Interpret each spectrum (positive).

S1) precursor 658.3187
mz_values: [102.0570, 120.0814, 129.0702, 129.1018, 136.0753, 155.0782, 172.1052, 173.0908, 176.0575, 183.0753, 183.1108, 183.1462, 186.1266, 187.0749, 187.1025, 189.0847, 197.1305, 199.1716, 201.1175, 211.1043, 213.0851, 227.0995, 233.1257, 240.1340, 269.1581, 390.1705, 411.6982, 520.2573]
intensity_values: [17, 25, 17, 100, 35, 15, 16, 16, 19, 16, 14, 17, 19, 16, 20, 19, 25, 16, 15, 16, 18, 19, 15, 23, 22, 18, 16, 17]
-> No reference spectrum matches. Formula: undetermined. By mass alone: 129.0702 C10H9+, 120.0814 C8H10N+. Eluted at 279 s.

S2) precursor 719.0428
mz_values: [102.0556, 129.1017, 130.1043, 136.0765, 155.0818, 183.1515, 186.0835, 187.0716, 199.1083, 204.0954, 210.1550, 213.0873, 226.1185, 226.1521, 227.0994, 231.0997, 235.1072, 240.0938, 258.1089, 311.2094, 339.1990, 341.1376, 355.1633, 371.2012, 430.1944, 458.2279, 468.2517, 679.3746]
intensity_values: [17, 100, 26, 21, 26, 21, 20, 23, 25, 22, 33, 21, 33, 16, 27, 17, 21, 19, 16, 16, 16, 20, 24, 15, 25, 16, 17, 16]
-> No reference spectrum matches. Formula: undetermined. By mass alone: 136.0765 C8H10NO+, 102.0556 C4H8NO2+. Eluted at 280 s.

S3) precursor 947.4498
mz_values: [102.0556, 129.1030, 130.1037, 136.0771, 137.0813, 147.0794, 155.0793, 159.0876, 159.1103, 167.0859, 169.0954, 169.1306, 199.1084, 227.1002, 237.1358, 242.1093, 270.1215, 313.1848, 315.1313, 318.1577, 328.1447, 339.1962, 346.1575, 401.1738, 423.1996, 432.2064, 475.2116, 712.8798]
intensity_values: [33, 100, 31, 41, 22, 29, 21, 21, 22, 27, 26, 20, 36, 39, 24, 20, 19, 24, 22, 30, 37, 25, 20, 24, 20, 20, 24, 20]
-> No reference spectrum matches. Formula: undetermined. By mass alone: 102.0556 C4H8NO2+. Eluted at 291 s.

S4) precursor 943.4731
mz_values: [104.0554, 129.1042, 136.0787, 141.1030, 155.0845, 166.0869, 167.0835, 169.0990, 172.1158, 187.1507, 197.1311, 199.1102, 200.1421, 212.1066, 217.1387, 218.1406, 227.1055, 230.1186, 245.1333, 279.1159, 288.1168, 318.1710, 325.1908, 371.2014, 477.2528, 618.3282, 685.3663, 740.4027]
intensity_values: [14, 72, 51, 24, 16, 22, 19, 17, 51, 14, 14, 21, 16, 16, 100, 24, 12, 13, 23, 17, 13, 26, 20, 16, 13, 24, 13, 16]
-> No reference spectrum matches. Formula: undetermined. By mass alone: 141.1030 C7H13N2O+. Eluted at 315 s.

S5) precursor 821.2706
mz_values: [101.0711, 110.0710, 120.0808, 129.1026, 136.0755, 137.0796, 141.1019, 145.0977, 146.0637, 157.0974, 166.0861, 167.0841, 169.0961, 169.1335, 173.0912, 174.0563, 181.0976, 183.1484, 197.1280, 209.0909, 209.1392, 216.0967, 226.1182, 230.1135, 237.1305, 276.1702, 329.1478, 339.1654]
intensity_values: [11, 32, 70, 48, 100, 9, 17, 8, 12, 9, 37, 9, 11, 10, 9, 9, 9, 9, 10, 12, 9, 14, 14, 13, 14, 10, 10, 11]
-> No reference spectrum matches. Formula: undetermined. By mass alone: 120.0808 C8H10N+, 101.0711 C4H9N2O+. Eluted at 323 s.

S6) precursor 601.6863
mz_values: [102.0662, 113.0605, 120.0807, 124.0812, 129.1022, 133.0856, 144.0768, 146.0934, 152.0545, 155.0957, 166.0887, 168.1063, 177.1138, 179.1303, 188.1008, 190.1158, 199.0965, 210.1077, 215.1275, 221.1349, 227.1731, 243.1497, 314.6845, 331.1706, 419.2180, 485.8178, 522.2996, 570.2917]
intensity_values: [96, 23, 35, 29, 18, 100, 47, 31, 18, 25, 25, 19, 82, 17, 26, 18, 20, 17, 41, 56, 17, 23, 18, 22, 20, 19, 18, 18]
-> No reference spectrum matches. Formula: undetermined. By mass alone: 120.0807 C8H10N+, 113.0605 C6H9O2+. Eluted at 335 s.

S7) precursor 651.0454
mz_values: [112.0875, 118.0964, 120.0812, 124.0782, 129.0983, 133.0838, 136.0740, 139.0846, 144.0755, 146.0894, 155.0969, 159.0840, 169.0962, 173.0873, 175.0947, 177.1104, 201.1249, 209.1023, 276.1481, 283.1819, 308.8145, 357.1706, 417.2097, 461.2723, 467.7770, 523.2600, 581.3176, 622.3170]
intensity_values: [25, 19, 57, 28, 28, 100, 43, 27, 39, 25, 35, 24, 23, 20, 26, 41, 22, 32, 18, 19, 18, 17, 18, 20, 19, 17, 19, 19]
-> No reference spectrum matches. Formula: undetermined. By mass alone: 144.0755 C5H10N3O2+, 120.0812 C8H10N+, 118.0964 C4H12N3O+. Eluted at 339 s.

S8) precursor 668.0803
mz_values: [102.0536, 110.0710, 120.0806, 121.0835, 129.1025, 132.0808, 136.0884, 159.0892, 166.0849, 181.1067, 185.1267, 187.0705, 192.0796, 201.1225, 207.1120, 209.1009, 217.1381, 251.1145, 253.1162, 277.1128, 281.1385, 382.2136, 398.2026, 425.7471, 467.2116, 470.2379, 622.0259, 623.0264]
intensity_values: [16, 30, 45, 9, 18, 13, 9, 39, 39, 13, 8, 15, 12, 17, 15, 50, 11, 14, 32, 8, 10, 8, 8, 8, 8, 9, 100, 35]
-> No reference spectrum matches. Formula: undetermined. By mass alone: 132.0808 C9H10N+, 120.0806 C8H10N+, 102.0536 C4H8NO2+. Eluted at 359 s.

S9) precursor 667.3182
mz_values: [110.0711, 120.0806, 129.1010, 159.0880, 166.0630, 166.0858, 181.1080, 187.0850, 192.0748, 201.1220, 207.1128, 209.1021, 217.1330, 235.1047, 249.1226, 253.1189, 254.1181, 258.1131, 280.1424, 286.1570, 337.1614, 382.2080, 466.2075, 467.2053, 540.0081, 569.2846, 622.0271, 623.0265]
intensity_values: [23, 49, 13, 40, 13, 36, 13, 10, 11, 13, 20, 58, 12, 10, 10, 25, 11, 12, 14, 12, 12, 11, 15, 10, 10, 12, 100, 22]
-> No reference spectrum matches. Formula: undetermined. By mass alone: 120.0806 C8H10N+. Eluted at 360 s.

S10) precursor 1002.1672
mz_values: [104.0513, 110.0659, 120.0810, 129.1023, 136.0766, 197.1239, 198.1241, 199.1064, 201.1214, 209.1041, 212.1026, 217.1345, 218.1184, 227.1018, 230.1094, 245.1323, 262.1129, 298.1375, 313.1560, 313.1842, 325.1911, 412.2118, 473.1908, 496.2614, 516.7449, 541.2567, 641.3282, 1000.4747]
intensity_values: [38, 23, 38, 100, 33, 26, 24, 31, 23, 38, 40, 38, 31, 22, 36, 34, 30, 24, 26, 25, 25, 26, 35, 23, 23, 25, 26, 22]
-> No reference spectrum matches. Formula: undetermined. By mass alone: 136.0766 C8H10NO+, 120.0810 C8H10N+. Eluted at 361 s.

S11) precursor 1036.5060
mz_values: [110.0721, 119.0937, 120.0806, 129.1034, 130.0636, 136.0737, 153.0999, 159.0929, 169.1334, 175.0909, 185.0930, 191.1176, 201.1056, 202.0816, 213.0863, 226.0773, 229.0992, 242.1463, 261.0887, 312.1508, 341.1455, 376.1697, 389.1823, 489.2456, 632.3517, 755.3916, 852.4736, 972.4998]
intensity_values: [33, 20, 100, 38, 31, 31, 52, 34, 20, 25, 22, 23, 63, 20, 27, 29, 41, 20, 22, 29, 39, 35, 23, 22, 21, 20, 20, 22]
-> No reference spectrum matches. Formula: undetermined. By mass alone: 120.0806 C8H10N+. Eluted at 381 s.

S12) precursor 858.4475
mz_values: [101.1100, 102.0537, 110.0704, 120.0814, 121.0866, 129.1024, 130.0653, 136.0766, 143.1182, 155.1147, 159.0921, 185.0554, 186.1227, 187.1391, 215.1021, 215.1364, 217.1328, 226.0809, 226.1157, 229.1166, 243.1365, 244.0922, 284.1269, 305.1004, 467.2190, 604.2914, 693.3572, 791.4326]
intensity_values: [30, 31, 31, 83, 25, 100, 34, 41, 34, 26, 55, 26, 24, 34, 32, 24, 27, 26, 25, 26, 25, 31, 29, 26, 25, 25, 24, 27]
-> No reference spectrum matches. Formula: undetermined. By mass alone: 136.0766 C8H10NO+, 130.0653 C9H8N+, 120.0814 C8H10N+, 102.0537 C4H8NO2+. Eluted at 386 s.

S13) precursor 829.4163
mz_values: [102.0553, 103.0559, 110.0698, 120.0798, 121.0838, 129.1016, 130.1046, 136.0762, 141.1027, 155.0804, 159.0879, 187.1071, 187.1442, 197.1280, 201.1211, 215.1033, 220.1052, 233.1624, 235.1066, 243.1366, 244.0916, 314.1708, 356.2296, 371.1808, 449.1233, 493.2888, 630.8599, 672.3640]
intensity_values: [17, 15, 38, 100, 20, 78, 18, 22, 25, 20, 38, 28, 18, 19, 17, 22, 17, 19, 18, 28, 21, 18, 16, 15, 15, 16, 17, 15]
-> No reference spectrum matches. Formula: undetermined. By mass alone: 136.0762 C8H10NO+, 102.0553 C4H8NO2+. Eluted at 388 s.

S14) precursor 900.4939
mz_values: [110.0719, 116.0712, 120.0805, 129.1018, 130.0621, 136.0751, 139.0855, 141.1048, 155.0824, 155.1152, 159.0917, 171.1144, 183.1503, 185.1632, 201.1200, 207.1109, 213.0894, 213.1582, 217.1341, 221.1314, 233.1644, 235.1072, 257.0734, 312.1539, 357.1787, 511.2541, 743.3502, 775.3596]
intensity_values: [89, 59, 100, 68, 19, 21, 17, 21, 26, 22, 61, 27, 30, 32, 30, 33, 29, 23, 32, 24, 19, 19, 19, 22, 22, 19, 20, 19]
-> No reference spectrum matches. Formula: undetermined. By mass alone: 120.0805 C8H10N+, 116.0712 C5H10NO2+. Eluted at 409 s.

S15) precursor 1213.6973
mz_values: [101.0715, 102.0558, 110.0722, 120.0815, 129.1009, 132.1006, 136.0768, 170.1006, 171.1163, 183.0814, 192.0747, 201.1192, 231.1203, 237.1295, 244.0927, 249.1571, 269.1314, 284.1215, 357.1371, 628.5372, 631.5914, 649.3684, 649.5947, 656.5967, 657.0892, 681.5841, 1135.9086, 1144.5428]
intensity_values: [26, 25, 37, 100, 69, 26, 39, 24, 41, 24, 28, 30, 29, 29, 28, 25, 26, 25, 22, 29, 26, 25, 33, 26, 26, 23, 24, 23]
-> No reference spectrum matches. Formula: undetermined. By mass alone: 120.0815 C8H10N+, 102.0558 C4H8NO2+, 101.0715 C4H9N2O+. Eluted at 410 s.

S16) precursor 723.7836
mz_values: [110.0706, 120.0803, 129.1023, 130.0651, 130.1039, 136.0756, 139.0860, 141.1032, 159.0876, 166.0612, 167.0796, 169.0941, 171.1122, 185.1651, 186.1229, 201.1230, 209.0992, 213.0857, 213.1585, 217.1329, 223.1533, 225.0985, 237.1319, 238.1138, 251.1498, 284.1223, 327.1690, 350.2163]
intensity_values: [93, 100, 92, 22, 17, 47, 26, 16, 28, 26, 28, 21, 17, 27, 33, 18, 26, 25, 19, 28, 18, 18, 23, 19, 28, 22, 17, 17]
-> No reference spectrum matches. Formula: undetermined. By mass alone: 141.1032 C7H13N2O+, 130.0651 C9H8N+. Eluted at 410 s.

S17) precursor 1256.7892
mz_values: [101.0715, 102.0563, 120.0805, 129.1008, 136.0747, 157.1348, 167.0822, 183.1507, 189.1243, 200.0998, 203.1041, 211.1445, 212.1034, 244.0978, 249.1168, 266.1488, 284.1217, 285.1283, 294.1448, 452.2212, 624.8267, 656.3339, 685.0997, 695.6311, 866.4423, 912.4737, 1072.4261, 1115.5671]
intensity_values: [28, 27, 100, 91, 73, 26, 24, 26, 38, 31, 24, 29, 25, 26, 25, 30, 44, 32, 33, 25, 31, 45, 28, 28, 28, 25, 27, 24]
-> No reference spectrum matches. Formula: undetermined. By mass alone: 120.0805 C8H10N+, 101.0715 C4H9N2O+. Eluted at 410 s.

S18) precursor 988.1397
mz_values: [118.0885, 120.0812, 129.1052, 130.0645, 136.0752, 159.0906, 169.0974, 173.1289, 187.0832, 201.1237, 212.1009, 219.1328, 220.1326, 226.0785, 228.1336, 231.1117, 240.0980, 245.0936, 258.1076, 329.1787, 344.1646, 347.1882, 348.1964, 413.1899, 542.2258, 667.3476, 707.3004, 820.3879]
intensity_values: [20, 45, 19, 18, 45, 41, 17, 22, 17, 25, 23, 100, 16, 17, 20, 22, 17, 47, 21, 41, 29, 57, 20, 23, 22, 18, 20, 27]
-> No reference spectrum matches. Formula: undetermined. By mass alone: 120.0812 C8H10N+. Eluted at 434 s.

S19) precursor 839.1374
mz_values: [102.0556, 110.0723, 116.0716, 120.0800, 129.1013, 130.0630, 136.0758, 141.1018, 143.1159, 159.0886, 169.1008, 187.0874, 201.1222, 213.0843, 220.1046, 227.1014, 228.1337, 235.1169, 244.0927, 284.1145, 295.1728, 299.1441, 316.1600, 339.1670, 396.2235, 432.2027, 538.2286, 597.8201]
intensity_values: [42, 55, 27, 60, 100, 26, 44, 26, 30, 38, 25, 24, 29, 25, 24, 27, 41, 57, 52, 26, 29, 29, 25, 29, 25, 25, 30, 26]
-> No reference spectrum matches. Formula: undetermined. By mass alone: 169.1008 C13H13+, 116.0716 C5H10NO2+, 102.0556 C4H8NO2+. Eluted at 434 s.

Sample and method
Organism: Homo sapiens
Instrument: maXis
Material: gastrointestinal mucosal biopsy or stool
Method: aqueous extract, maXis
Data set: Human dataset
